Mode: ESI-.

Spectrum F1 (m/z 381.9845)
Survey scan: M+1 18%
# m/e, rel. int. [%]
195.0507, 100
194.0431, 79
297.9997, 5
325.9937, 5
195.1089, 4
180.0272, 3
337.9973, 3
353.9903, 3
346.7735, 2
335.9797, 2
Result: Formula candidates: C14H10NO8P2- 0.08. Elutes at 4.5 min. Energy setting: 30.

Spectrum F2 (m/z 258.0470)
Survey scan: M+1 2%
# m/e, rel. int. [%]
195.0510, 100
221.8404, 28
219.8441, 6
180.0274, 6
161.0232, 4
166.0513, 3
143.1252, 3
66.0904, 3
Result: Unassigned. Elutes at 4.5 min. Energy setting: 30.

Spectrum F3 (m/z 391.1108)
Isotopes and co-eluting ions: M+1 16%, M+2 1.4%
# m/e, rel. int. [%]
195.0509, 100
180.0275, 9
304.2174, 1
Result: Best ion formula, uncertain: C14H15N8O6-. This scan alone may not settle the call. Elutes at 4.5 min. Energy setting: 30.
Assigned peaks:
- 195.0509: C7H7N4O3- (loss of C7H8N4O3)
- 180.0275: C8H6NO4-

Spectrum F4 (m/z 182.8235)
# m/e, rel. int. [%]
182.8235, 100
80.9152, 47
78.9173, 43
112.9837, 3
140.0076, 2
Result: Likely inorganic or metal-containing ion. This scan alone may not settle the call. Elutes at 4.6 min. Energy setting: 30.

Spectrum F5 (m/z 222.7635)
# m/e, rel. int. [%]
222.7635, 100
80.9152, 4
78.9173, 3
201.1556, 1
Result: Likely inorganic or metal-containing ion. This scan alone may not settle the call. Elutes at 4.6 min. Energy setting: 30.

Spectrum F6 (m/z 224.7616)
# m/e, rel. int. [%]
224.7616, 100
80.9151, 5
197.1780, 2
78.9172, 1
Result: Likely inorganic or metal-containing ion. This scan alone may not settle the call. Elutes at 4.6 min. Energy setting: 30.

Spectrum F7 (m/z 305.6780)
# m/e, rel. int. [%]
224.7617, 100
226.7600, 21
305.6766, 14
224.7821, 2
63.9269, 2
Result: Likely inorganic or metal-containing ion. This scan alone may not settle the call. Elutes at 4.6 min. Energy setting: 30.

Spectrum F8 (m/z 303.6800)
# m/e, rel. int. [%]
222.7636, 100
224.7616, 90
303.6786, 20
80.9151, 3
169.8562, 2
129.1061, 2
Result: Likely inorganic or metal-containing ion. Elutes at 4.6 min. Energy setting: 30.

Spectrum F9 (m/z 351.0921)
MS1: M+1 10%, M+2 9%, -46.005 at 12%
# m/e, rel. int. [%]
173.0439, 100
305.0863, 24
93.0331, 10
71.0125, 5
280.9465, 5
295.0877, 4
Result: Best ion formula, uncertain: C13H19O11-. Elutes at 4.6 min. Energy setting: 30.
Assigned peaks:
- 305.0863: C12H17O9- (loss of CH2O2)
- 173.0439: C7H9O5- (loss of C6H10O6)
- 93.0331: C6H5O-
- 71.0125: C3H3O2-

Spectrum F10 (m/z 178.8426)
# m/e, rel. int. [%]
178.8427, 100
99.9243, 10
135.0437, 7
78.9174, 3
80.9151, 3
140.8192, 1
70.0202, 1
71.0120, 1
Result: Likely inorganic or metal-containing ion. Elutes at 4.6 min. Energy setting: 30.

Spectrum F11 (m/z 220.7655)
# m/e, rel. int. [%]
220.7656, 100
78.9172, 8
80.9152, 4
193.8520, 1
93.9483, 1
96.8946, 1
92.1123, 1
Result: Likely inorganic or metal-containing ion. Elutes at 4.6 min. Energy setting: 30.

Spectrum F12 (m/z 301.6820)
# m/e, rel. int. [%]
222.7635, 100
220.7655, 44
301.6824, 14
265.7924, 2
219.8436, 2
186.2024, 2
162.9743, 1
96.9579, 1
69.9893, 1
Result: Likely inorganic or metal-containing ion. Elutes at 4.6 min. Energy setting: 30.

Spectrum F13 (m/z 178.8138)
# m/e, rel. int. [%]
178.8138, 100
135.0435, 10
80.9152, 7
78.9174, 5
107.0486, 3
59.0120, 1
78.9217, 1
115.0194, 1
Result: Likely inorganic or metal-containing ion. Elutes at 4.7 min. Energy setting: 30.

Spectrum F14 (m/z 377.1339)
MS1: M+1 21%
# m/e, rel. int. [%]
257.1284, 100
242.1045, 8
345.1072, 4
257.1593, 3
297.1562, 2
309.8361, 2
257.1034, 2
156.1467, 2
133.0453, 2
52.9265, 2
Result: Best ion formula, uncertain: C18H21N2O7-. Elutes at 4.8 min. Energy setting: 30.
Assigned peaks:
- 257.1284: C15H17N2O2- (loss of C3H4O5)

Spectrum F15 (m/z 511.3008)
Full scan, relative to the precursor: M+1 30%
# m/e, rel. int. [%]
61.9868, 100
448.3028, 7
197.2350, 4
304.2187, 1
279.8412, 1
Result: Formula candidates: C26H43N2O8- 0.20. Elutes at 4.8 min. Energy setting: 30.

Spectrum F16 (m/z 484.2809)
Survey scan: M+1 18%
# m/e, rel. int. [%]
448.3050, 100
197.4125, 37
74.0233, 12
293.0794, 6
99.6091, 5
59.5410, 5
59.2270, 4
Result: [M+Cl]- of C26H43NO5; a weak lead is glycodeoxycholic acid, CC(CCC(=O)NCC(=O)O)C1CCC2C3CCC4CC(O)CCC4(C)C3CC(O)C12C or something close to it. Elutes at 4.8 min. Energy setting: 30.
Assigned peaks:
- 448.3050: C26H42NO5- (loss of HCl)
- 74.0233: C2H4NO2-
Chance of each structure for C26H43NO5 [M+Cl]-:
- 0.30 Glycoursodeoxycholic acid, CC(CCC(=O)NCC(=O)O)C1CCC2C3C(O)CC4CC(O)CCC4(C)C3CCC12C
- 0.04 glycodeoxycholic acid, CC(CCC(=O)NCC(=O)O)C1CCC2C3CCC4CC(O)CCC4(C)C3CC(O)C12C
- 0.66 something else

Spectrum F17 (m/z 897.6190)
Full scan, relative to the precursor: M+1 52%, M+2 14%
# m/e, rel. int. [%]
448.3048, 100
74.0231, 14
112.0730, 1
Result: Best ion formula, uncertain: C52H85N2O10-. Elutes at 4.8 min. Energy setting: 30.
Assigned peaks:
- 74.0231: C2H4NO2-

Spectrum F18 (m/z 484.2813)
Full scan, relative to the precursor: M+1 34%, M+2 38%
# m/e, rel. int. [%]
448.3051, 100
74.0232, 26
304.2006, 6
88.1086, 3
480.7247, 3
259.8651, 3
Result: [M+Cl]- of C26H43NO5; probably Glycoursodeoxycholic acid, CC(CCC(=O)NCC(=O)O)C1CCC2C3C(O)CC4CC(O)CCC4(C)C3CCC12C or a near isomer. This scan alone may not settle the call. Elutes at 4.9 min. Energy setting: 30.
Assigned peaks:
- 448.3051: C26H42NO5- (loss of HCl)
- 304.2006: C16H31ClNO2- (loss of C10H12O3)
- 74.0232: C2H4NO2-
Chance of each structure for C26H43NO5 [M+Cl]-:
- 0.29 glycodeoxycholic acid, CC(CCC(=O)NCC(=O)O)C1CCC2C3CCC4CC(O)CCC4(C)C3CC(O)C12C
- 0.16 Glycoursodeoxycholic acid, CC(CCC(=O)NCC(=O)O)C1CCC2C3C(O)CC4CC(O)CCC4(C)C3CCC12C
- 0.04 Glycohyodeoxycholic acid, CC(CCC(=O)NCC(=O)O)C1CCC2C3CC(O)C4CC(O)CCC4(C)C3CCC12C
- 0.51 something else

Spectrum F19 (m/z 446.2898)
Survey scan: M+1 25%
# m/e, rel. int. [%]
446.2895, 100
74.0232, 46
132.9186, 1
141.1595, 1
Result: Likely formula C26H41NO5 ([M-H]-, ion C26H40NO5-). Elutes at 4.9 min. Energy setting: 30.
Assigned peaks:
- 446.2895: C26H40NO5- (precursor)
- 74.0232: C2H4NO2-
Chance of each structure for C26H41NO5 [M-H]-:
- 0.30 7-oxo-glycolithocholate, CC(CCC(=O)NCC(=O)O)C1CCC2C3C(=O)CC4CC(O)CCC4(C)C3CCC12C
- 0.04 CC(CCC(=O)NCC(=O)O)C1CCC2C3CCC4CC(O)CCC4(C)C3CC(=O)C12C (in silico)
- 0.66 something else

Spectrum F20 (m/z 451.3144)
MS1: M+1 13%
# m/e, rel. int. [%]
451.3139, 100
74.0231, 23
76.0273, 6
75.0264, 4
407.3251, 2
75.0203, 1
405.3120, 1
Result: Formula candidates: C25H43N2O5- 0.59. If C25H43N2O5-: main product ions: 407.3251 C24H43N2O3-, 74.0231 C2H4NO2-. Elutes at 4.9 min. Energy setting: 30.

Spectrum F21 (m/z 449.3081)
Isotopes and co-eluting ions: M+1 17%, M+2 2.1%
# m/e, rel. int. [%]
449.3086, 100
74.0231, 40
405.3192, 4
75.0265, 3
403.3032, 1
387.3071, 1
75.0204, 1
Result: [M-H]- of C26H43NO5; probably Glycoursodeoxycholic acid, CC(CCC(=O)NCC(=O)O)C1CCC2C3C(O)CC4CC(O)CCC4(C)C3CCC12C or a near isomer. What was isolated is the M+1 isotope of that ion. Elutes at 4.9 min. Energy setting: 30.

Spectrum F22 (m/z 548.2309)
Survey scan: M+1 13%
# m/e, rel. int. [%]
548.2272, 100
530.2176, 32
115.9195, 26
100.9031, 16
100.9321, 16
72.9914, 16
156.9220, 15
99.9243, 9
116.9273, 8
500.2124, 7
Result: Losses from the precursor: H2O to 530.2176. Small ions: 72.9914 C2HO3-. Elutes at 5.0 min. Energy setting: 30.

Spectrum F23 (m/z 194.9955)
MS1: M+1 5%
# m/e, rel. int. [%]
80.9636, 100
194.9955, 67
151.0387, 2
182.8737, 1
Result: Best ion formula, uncertain: C5H7O6S-. Elutes at 5.0 min. Energy setting: 30.
Assigned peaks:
- 194.9955: C5H7O6S- (precursor)
- 80.9636: HO3S- (loss of C5H6O3)

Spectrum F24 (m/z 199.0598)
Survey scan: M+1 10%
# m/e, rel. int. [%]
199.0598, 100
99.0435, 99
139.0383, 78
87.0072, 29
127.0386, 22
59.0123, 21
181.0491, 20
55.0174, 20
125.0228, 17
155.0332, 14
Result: Best ion formula, uncertain: C9H11O5-. This spectrum alone may not be enough to confirm it. Elutes at 5.0 min. Energy setting: 30.
Assigned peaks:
- 199.0598: C9H11O5- (precursor)
- 181.0491: C9H9O4- (loss of H2O)
- 155.0332: C7H7O4- (loss of C2H4O)
- 139.0383: C7H7O3- (loss of C2H4O2)
- 127.0386: C6H7O3- (loss of C3H4O2)
- 125.0228: C6H5O3- (loss of C3H6O2)
- 99.0435: C5H7O2- (loss of C4H4O3)
- 87.0072: C3H3O3- (loss of C6H8O2)
- 59.0123: C2H3O2- (loss of C7H8O3)
- 55.0174: C3H3O- (loss of C6H8O4)

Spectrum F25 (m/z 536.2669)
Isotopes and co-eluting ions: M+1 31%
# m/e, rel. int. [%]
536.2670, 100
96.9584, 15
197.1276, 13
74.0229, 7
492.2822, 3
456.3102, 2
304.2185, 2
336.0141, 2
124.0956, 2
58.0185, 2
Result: Best ion formula, uncertain: C28H42NO7S-. This scan alone may not settle the call. Elutes at 5.1 min. Energy setting: 30.
Assigned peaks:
- 536.2670: C28H42NO7S- (precursor)
- 456.3102: C28H42NO4- (loss of SO3)
- 96.9584: HO4S-
- 74.0229: C2H4NO2-
Chance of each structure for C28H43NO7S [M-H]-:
- 0.10 CC(C(=O)O)N1CC=C(CCC2C(=COS(=O)(=O)O)CCC3C2(C)CCC2C(C)(C)CCCC23C)C1=O
- 0.90 something else

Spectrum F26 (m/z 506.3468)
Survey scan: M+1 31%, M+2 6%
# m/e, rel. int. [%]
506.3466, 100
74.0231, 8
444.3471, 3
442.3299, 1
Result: Likely formula C29H49NO6 ([M-H]-, ion C29H48NO6-). Elutes at 5.2 min. Energy setting: 30.
Assigned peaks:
- 506.3466: C29H48NO6- (precursor)
- 442.3299: C28H44NO3- (loss of CH2O2 + H2O)
- 74.0231: C2H4NO2-

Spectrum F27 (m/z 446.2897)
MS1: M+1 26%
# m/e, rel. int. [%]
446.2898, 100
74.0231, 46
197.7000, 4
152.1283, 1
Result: Likely formula C26H41NO5 ([M-H]-, ion C26H40NO5-). This scan alone may not settle the call. Elutes at 5.2 min. Energy setting: 30.
Assigned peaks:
- 446.2898: C26H40NO5- (precursor)
- 74.0231: C2H4NO2-
Chance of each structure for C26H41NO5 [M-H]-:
- 0.08 CC(CCC(=O)NCC(=O)O)C1CCC2C3C(O)CC4CC(=O)CCC4(C)C3CCC12C (in silico)
- 0.07 7-oxo-glycolithocholate, CC(CCC(=O)NCC(=O)O)C1CCC2C3C(=O)CC4CC(O)CCC4(C)C3CCC12C
- 0.85 something else

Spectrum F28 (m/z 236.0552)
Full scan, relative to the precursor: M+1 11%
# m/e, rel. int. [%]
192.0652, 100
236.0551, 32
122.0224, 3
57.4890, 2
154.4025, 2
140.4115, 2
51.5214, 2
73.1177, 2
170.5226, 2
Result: Likely formula C11H11NO5 ([M-H]-, ion C11H10NO5-). Elutes at 5.2 min. Energy setting: 30.
Assigned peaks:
- 236.0551: C11H10NO5- (precursor)
- 192.0652: C10H10NO3- (loss of CO2)

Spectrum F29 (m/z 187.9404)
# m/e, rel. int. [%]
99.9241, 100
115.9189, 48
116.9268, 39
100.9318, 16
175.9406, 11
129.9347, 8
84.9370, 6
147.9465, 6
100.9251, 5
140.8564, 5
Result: Likely inorganic or metal-containing ion. Elutes at 5.3 min. Energy setting: 30.

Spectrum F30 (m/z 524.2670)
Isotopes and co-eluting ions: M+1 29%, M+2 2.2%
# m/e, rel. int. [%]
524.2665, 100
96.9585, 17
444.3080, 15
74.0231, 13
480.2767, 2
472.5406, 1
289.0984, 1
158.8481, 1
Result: Best ion formula, uncertain: C27H42NO7S-. Elutes at 5.3 min. Energy setting: 30.
Assigned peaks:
- 524.2665: C27H42NO7S- (precursor)
- 480.2767: C26H42NO5S- (loss of CO2)
- 444.3080: C27H42NO4- (loss of SO3)
- 96.9585: HO4S-
- 74.0231: C2H4NO2-

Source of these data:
Organism or sample type: Homo sapiens
MS platform: Thermo Q Exactive Plus Orbitrap
Method: HILIC, negative mode
Time: time point 16
Material: jejunum lumen supernatant
This injection: factor: Time point 16
Title: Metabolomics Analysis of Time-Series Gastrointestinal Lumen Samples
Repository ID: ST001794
